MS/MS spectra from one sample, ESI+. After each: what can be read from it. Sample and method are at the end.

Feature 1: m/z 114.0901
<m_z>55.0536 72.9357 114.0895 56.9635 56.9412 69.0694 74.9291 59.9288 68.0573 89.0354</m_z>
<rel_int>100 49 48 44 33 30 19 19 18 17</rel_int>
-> Composition C6H12NO+; not identified further. This scan alone may not settle the call. Much of the strong signal is not assigned to this ion. tR 23.0 min.

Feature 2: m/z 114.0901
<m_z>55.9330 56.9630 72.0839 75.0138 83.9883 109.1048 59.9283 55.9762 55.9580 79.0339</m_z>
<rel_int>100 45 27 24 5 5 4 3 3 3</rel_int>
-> Composition C6H12NO+; not identified further. This scan alone may not settle the call. Much of the strong signal is not assigned to this ion. tR 23.0 min.

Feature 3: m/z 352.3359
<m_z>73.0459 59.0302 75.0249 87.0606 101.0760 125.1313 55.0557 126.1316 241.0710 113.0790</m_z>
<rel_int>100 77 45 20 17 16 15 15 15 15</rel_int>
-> Small ions: 125.1313 C9H17+. No formula scored well. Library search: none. tR 23.1 min.

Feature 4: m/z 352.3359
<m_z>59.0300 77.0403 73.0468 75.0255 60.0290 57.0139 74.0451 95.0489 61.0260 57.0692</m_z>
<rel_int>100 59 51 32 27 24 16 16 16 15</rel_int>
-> Small ions: 95.0489 C6H7O+, 57.0692 C4H9+. No formula scored well. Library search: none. tR 23.1 min.

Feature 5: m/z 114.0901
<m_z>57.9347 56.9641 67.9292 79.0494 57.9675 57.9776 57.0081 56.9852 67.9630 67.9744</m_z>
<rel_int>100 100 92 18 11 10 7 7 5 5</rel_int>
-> Tentative composition C6H12NO+. This scan alone may not settle the call. Much of the strong signal is not assigned to this ion. tR 23.1 min.

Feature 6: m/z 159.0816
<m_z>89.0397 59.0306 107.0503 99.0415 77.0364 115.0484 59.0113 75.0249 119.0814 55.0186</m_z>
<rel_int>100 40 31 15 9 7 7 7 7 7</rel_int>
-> No formula scored well. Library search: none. tR 23.1 min.

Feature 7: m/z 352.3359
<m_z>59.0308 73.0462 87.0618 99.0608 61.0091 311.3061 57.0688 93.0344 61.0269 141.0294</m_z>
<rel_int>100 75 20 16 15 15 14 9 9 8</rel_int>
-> Small ions: 61.0269 C2H5O2+, 57.0688 C4H9+. No formula scored well. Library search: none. tR 23.2 min.

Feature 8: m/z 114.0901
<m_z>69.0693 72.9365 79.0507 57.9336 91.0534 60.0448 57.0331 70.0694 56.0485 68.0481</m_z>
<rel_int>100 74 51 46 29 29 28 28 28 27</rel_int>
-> Likely formula C6H11NO ([M+H]+, ion C6H12NO+). tR 23.2 min.

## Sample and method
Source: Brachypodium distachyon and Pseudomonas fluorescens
Mass spectrometer: 6520 Quadrupole Time-of-Flight LC/MS
Preparation in this study: Nutrient solution centrifuged, 1.6 mL dried and redissolved in 100 uL water; 20 uL injected on C18 (Hypersil Gold AQ) column, water/acetonitrile formic acid gradient, Agilent 6520 qTOF, positive mode, m/z 100-1500.
Sample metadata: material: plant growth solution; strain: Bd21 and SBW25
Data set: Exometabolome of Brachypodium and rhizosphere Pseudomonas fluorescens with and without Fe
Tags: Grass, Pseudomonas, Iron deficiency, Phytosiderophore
